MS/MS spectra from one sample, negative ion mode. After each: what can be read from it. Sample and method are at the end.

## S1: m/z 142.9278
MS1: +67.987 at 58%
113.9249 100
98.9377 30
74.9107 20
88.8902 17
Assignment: Reads as inorganic or metal-containing ion. (p = 0.65). It comes off at 31.8 min. Energy setting: 21.5.

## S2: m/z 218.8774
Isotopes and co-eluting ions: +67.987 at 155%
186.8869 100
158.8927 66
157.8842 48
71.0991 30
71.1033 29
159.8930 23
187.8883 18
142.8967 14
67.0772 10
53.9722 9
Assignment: Reads as inorganic or metal-containing ion. (p = 0.80). It comes off at 31.8 min. Energy setting: 21.5.

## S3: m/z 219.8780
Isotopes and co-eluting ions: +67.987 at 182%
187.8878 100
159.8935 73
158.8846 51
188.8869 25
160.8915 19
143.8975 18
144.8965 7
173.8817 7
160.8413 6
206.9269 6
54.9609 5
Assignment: Reads as inorganic or metal-containing ion. (p = 0.80). It comes off at 31.8 min. Energy setting: 21.5.

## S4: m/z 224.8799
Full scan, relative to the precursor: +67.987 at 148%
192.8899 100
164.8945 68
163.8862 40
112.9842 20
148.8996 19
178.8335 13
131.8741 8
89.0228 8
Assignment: Reads as inorganic or metal-containing ion. (p = 0.80). It comes off at 31.8 min. Energy setting: 21.5.

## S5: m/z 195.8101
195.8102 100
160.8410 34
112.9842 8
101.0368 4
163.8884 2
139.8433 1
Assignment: Reads as inorganic or metal-containing ion. (p = 0.80). It comes off at 31.8 min. Energy setting: 21.5.

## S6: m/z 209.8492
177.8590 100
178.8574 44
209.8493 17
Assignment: Reads as inorganic or metal-containing ion. (p = 0.80). It comes off at 31.8 min. Energy setting: 21.5.

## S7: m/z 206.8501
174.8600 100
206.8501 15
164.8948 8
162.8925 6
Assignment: Reads as inorganic or metal-containing ion. (p = 0.80). It comes off at 31.8 min. Energy setting: 21.5.

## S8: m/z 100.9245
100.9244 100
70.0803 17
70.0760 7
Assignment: Reads as inorganic or metal-containing ion. This scan alone may not settle the call. (p = 0.78) The spectrum may be mixed. It comes off at 31.8 min. Energy setting: 21.5.

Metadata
Organism: Solanum lycopersicum
Acquired on: Thermo Q Exactive Plus Orbitrap
This injection: material: roots; extract: isopropanol/chloroform/methanol lipid extraction; treatment: control (no waterlogging); method: C30 reversed phase, negative mode; strain: Moneymaker; chromatography: Reversed phase; Thermo Accucore C30 (150 x 2.1mm,2.6um)
Project: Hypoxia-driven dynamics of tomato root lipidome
